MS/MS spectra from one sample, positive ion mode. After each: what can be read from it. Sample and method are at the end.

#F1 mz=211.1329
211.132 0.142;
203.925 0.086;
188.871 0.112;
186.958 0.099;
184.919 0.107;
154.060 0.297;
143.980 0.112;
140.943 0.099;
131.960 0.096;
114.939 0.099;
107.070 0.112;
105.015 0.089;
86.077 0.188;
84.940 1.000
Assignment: Ion formula probably C12H19O3+. Another ion of the same compound would help confirm this. Some main peaks are unassigned, so the spectrum may be mixed. Retention time: 1.0 min.

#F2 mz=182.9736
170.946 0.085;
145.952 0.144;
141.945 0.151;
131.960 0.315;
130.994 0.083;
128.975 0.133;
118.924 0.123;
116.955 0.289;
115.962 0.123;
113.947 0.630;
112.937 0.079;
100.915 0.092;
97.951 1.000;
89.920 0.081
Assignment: Likely inorganic or metal-containing ion. Retention time: 1.5 min.

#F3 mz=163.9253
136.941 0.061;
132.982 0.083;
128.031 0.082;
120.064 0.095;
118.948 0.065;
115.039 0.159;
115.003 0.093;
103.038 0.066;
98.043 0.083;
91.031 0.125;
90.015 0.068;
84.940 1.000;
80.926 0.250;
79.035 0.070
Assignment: Formula: undetermined. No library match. Retention time: 2.2 min.

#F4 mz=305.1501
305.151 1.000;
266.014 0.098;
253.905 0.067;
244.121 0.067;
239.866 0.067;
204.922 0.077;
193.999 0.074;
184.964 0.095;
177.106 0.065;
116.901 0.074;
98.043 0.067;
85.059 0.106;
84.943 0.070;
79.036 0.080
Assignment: Ion formula probably C16H21N2O4+. Possibly formed in the source. Retention time: 2.4 min.

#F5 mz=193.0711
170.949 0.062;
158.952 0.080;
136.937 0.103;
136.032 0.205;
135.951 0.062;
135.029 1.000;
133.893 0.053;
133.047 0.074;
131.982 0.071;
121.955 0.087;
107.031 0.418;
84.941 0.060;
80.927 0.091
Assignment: Ion formula probably C7H13O6+. Retention time: 2.5 min.
Assigned peaks: 135.029: C4H7O5+ (C3H6O lost)

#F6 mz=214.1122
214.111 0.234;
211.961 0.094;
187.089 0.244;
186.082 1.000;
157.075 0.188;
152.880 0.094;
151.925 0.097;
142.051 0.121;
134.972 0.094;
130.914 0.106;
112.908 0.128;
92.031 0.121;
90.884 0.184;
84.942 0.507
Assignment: Ion formula probably C8H16N5S+. Retention time: 2.9 min.

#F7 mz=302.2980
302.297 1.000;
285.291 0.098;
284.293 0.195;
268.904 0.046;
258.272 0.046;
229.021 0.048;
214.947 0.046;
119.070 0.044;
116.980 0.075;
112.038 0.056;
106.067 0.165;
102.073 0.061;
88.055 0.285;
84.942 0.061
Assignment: Formula: undetermined. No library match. Retention time: 4.9 min.

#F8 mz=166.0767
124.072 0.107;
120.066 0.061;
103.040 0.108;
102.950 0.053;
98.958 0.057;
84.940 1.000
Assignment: Formula: undetermined. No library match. Retention time: 5.5 min.

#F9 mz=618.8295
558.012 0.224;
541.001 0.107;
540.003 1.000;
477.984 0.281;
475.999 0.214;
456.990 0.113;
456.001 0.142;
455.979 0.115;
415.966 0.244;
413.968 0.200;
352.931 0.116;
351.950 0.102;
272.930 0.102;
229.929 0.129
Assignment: Likely inorganic or metal-containing ion. Retention time: 5.7 min.

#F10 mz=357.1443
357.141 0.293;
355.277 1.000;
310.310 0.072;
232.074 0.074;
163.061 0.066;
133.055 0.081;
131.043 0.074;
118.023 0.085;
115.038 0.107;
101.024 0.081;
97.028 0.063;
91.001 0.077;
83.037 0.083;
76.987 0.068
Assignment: Formula: undetermined. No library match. Retention time: 6.8 min.

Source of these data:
Instrument: maXis
This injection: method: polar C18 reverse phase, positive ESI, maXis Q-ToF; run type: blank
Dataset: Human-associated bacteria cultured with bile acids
